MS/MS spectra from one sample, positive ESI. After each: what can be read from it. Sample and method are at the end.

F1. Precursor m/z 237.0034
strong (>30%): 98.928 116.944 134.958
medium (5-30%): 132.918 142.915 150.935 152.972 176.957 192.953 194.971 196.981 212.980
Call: Reads as inorganic or metal-containing ion. Estimated probability 0.80. RT = 2.3 min

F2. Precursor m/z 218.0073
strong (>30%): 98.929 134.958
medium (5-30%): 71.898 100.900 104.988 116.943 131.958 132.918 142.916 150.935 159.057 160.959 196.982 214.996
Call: Reads as inorganic or metal-containing ion. Estimated probability 0.80. RT = 3.5 min

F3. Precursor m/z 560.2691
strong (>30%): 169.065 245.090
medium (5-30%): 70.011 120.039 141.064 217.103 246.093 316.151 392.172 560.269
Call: No confident match or formula. RT = 2.7 min

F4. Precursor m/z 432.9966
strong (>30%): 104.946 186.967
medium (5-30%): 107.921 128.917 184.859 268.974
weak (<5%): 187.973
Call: Reads as inorganic or metal-containing ion. Estimated probability 0.80. RT = 5.7 min

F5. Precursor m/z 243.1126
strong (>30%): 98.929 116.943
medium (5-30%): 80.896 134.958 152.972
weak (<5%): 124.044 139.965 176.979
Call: Reads as inorganic or metal-containing ion. Estimated probability 0.80. RT = 5.0 min

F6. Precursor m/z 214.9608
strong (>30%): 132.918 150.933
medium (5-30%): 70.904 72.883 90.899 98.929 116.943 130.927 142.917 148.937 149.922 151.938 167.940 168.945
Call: Reads as inorganic or metal-containing ion. Estimated probability 0.80. RT = 2.6 min

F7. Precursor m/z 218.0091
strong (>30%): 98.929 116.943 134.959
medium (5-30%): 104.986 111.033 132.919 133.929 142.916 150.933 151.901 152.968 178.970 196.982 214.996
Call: Reads as inorganic or metal-containing ion. Estimated probability 0.80. RT = 3.4 min

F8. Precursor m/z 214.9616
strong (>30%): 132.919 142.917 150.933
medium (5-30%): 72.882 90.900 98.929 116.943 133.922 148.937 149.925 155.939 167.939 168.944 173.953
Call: Reads as inorganic or metal-containing ion. Estimated probability 0.80. RT = 2.3 min

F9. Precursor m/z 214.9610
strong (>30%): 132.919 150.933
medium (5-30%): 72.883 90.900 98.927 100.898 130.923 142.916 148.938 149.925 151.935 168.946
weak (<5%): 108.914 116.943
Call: Reads as inorganic or metal-containing ion. Estimated probability 0.80. RT = 2.4 min

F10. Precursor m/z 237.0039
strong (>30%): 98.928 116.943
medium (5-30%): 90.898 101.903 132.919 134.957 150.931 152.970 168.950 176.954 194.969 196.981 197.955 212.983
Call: Reads as inorganic or metal-containing ion. Estimated probability 0.80. RT = 2.3 min

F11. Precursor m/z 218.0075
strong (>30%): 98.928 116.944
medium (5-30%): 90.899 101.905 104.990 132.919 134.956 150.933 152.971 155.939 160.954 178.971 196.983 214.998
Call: Reads as inorganic or metal-containing ion. Estimated probability 0.80. RT = 3.4 min

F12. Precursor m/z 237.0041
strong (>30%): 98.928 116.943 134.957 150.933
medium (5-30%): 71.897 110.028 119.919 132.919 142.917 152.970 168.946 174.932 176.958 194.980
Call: Reads as inorganic or metal-containing ion. Estimated probability 0.80. RT = 2.4 min

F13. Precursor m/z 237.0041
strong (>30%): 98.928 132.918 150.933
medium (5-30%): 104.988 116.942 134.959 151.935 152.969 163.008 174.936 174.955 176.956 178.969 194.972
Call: Reads as inorganic or metal-containing ion. Estimated probability 0.80. RT = 2.3 min

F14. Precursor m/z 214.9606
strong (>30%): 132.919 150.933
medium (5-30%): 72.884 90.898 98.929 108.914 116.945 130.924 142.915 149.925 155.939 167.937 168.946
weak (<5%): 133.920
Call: Reads as inorganic or metal-containing ion. Estimated probability 0.80. RT = 2.4 min

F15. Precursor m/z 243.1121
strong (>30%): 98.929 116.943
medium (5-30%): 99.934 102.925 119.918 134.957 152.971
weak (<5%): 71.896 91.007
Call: Reads as inorganic or metal-containing ion. Estimated probability 0.80. RT = 4.9 min

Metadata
Sample origin: Bifidobacterium longum subsp. infantis
Mass spectrometer: impact HD
Study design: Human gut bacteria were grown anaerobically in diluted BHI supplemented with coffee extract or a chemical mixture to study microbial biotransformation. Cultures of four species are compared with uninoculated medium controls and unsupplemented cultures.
Medium: diluted BHI
Time: 48 h
Strain: ATCC 15697
Setting: anaerobic
Treatment: coffee extract
Extract: 50% methanol-water
Dataset: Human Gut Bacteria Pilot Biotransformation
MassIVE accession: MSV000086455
